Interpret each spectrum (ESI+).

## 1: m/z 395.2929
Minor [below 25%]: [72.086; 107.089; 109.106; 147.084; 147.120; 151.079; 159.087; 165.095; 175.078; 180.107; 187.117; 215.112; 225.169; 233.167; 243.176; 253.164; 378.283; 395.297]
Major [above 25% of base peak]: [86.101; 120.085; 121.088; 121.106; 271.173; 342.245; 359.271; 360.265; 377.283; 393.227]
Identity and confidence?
Ion C22H39N2O4+, likely [M+H]+ of C22H38N2O4; structure open. Much of the strong signal is not assigned to this ion. RT = 4.0 min

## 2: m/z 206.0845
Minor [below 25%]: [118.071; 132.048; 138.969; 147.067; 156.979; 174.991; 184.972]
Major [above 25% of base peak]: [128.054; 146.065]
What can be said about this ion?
Tentative composition C11H12NO3+. Much of the strong signal is not assigned to this ion. RT = 3.8 min

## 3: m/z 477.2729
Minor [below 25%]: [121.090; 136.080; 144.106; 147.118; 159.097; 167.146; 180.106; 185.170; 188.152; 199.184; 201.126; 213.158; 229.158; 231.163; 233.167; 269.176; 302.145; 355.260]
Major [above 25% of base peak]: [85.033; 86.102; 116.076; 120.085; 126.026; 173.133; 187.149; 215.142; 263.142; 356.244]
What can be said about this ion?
Ion C24H37N4O6+, likely [M+H]+ of C24H36N4O6; structure open. A better scan would help confirm this. RT = 3.8 min.
Structure candidates for C24H36N4O6 [M+H]+, most likely first: CC(C)CC(NC(=O)C(N)C(C)O)C(=O)NC(Cc1ccccc1)C(=O)N1CCCC1C(=O)O (in silico): 8% | CCC(C)C(NC(=O)C(N)C(C)O)C(=O)NC(Cc1ccccc1)C(=O)N1CCCC1C(=O)O (in silico): 6% | something else: 86%
Peaks: m/z 356.244 C19H34NO5+ | m/z 263.142 C14H19N2O3+ | m/z 201.126 C9H17N2O3+ | m/z 187.149 C14H19+ | m/z 173.133 C13H17+ | m/z 147.118 C11H15+

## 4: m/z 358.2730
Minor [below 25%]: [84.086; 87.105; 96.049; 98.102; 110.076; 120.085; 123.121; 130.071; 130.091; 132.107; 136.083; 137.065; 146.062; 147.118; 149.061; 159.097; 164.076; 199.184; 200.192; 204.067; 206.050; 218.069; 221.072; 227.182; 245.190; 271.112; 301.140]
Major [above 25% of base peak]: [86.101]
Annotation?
Tentative composition C18H36N3O4+. Much of the strong signal is not assigned to this ion. RT = 3.8 min

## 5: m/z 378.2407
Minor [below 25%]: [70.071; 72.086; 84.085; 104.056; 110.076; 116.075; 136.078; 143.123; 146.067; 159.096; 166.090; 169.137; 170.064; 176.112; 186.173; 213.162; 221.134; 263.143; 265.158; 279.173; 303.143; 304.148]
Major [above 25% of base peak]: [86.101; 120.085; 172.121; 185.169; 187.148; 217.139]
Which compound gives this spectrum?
Tentative composition C20H32N3O4+. Much of the strong signal is not assigned to this ion. RT = 3.6 min

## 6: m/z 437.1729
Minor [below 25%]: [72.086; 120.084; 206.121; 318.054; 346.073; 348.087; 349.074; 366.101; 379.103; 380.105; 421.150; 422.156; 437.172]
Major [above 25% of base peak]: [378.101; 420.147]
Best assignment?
Losses from the precursor: NH3 to 420.147, C3H9N to 378.101. Ranked ion formulas (unconfirmed): C16H29N4O8S+, score 0.43. RT = 4.0 min

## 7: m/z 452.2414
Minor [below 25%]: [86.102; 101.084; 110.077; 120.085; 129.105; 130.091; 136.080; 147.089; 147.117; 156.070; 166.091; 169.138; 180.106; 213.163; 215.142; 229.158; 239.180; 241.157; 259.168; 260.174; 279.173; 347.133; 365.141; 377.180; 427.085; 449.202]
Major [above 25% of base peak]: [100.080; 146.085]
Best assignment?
Ion C22H34N3O7+, likely [M+H]+ of C22H33N3O7; structure open. Likely class: Carboxylic acids and derivatives. RT = 3.6 min.
Peaks: m/z 241.157 C12H21N2O3+ | m/z 213.163 C11H21N2O2+

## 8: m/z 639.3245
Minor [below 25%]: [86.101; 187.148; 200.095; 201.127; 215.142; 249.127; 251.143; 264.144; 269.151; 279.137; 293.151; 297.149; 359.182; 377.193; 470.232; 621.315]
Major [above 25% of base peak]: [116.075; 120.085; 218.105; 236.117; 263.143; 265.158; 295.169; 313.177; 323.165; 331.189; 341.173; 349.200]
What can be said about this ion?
Tentative composition C30H47N4O11+. RT = 3.7 min.
Structure candidates for C30H46N4O11 [M+H]+, most likely first: CC(C)CC(NC(=O)C(NCC(=O)C(O)C(O)C(O)CO)C(C)O)C(=O)NC(Cc1ccccc1)C(=O)N1CCCC1C(=O)O (in silico): 14% | something else: 86%
Peaks: m/z 621.315 C30H45N4O10+ (H2O lost) | m/z 313.177 C15H25N2O5+ | m/z 293.151 C15H21N2O4+ | m/z 269.151 C13H21N2O4+ | m/z 218.105 C9H16NO5+ | m/z 215.142 C10H19N2O3+ | m/z 187.148 C14H19+

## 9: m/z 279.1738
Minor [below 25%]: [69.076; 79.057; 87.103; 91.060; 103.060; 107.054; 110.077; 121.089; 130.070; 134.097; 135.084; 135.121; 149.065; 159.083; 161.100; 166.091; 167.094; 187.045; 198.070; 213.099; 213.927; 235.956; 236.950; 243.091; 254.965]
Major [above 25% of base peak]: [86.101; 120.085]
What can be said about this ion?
Tentative composition C15H23N2O3+. A better scan would help confirm this. Much of the strong signal is not assigned to this ion. RT = 3.8 min

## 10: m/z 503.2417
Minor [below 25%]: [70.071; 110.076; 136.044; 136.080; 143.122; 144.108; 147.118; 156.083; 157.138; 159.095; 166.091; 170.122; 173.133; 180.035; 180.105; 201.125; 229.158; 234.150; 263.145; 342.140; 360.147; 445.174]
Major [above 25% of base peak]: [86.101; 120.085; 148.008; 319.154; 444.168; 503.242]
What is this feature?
Ion C21H40N2NaO8S+, likely [M+Na]+ of C21H40N2O8S; structure open. Likely class: Fatty Acyls. A better scan would help confirm this. RT = 3.9 min.
Structure candidates for C21H40N2O8S [M+Na]+, most likely first: C[N+](C)(C)CC(CC(=O)[O-])OC(=O)CCCCCCCCCCC(=O)NCCS(=O)(=O)O (in silico): 18% | something else: 82%
Peaks: m/z 444.168 C18H31NNaO8S+ (C3H9N lost) | m/z 342.140 C14H25NNaO5S+ | m/z 180.105 C7H18NO2S+ | m/z 180.035 C5H10NO4S+ | m/z 173.133 C13H17+ | m/z 166.091 C6H16NO2S+ | m/z 159.095 C7H15N2S+ | m/z 148.008 C4H6NO3S+ | m/z 147.118 C11H15+ | m/z 136.080 C5H14NOS+ | m/z 136.044 C4H10NO2S+ | m/z 120.085 C5H14NS+

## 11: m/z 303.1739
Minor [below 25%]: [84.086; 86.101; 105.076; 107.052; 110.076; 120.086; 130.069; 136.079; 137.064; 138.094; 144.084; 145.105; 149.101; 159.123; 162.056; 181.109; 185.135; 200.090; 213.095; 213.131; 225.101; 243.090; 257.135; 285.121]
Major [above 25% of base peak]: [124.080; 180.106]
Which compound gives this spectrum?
Tentative composition C17H23N2O3+. A better scan would help confirm this. Much of the strong signal is not assigned to this ion. RT = 3.8 min

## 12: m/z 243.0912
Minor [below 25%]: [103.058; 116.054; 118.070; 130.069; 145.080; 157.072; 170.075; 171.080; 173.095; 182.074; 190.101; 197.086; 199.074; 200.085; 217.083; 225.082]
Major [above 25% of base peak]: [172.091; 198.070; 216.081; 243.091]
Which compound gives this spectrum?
Ion formula C12H11N4O2+; adduct and structure open. A better scan would help confirm this. Much of the strong signal is not assigned to this ion. RT = 3.8 min

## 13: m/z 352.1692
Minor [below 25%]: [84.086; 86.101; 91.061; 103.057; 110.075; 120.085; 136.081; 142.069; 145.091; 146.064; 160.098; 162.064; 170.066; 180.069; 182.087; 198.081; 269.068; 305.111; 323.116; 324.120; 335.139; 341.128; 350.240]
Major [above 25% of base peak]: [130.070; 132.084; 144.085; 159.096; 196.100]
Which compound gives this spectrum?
[M+H]+ of C20H21N3O3; probably Trp-Phe, NC(Cc1c[nH]c2ccccc12)C(=O)NC(Cc1ccccc1)C(=O)O or a near isomer. Much of the strong signal is not assigned to this ion. RT = 3.7 min

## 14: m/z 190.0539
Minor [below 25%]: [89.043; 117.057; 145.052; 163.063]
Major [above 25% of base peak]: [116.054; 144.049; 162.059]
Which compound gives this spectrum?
Likely metal adduct ion. RT = 3.6 min

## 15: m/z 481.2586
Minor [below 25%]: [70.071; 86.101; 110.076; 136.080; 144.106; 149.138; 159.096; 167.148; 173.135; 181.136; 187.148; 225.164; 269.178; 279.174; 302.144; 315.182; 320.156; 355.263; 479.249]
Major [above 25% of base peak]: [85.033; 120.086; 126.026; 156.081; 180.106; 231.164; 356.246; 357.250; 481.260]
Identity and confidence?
Ion C21H41N2O8S+, likely [M+H]+ of C21H40N2O8S; structure open. Likely class: Fatty Acyls. A better scan would help confirm this. RT = 3.8 min.
Structure candidates for C21H40N2O8S [M+H]+, most likely first: C[N+](C)(C)CC(CC(=O)[O-])OC(=O)CCCCCCCCCCC(=O)NCCS(=O)(=O)O (in silico): 18% | something else: 82%
Peaks: m/z 481.260 C21H41N2O8S+ precursor | m/z 356.246 C19H34NO5+ | m/z 355.263 C19H35N2O4+ | m/z 320.156 C14H26NO5S+ | m/z 302.144 C14H24NO4S+ | m/z 279.174 C12H27N2O3S+ | m/z 269.178 C15H25O4+ | m/z 225.164 C17H21+ | m/z 187.148 C14H19+ | m/z 181.136 C10H17N2O+ | m/z 180.106 C7H18NO2S+ | m/z 159.096 C7H15N2S+ | m/z 156.081 C11H10N+ | m/z 136.080 C5H14NOS+ | m/z 120.086 C5H14NS+

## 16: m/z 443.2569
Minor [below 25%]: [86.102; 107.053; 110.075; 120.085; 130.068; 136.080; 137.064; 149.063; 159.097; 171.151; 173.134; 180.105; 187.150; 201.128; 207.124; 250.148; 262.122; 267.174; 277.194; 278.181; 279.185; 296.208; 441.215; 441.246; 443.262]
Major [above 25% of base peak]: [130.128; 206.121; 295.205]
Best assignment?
Tentative composition C25H35N2O5+. A better scan would help confirm this. Much of the strong signal is not assigned to this ion. RT = 3.9 min

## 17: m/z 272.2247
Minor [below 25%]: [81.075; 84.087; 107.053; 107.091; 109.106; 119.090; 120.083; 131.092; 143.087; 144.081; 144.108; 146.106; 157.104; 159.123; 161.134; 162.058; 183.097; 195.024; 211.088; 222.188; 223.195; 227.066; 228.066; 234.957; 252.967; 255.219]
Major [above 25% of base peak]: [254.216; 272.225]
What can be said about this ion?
Ion C15H30NO3+, likely [M+H]+ of C15H29NO3; structure open. A better scan would help confirm this. RT = 3.8 min.
Structure candidates for C15H29NO3 [M+H]+, most likely first: COC(=O)CCCCCCCC1CCC(O)C(C)N1: 48% | something else: 52%
Peaks: m/z 272.225 C15H30NO3+ precursor | m/z 254.216 C15H28NO2+ (H2O lost) | m/z 222.188 C14H24NO+ (CH6O2 lost) | m/z 161.134 C12H17+ | m/z 143.087 C11H11+

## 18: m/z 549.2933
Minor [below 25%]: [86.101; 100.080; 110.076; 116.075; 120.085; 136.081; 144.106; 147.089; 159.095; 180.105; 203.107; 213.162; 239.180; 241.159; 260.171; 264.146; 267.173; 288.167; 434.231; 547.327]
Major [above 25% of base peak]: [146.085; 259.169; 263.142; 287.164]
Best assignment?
Tentative composition C27H41N4O8+. RT = 3.8 min.
Peaks: m/z 434.231 C22H32N3O6+ | m/z 239.180 C18H23+ | m/z 213.162 C11H21N2O2+

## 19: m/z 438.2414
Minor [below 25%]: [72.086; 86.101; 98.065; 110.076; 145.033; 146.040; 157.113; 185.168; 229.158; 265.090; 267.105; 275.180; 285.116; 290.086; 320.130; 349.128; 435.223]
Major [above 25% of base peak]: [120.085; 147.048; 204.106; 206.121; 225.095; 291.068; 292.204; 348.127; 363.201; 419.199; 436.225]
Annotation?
Ion formula C25H32N3O4+; adduct and structure open. A better scan would help confirm this. Much of the strong signal is not assigned to this ion. RT = 3.6 min

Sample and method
Organism or sample type: Mus musculus
Acquired on: impact
Treatment: Trypanosoma cruzi infection (CL+Luc)
Time: day 24 post-infection
Latitude and longitude as deposited: 32.84 N, 117.26 W
Extract: 50% methanol
Health: Chagas disease (infected)
Method: LC-MS C18 positive ESI, maXis Impact
Material: feces
Infection phase: post
MassIVE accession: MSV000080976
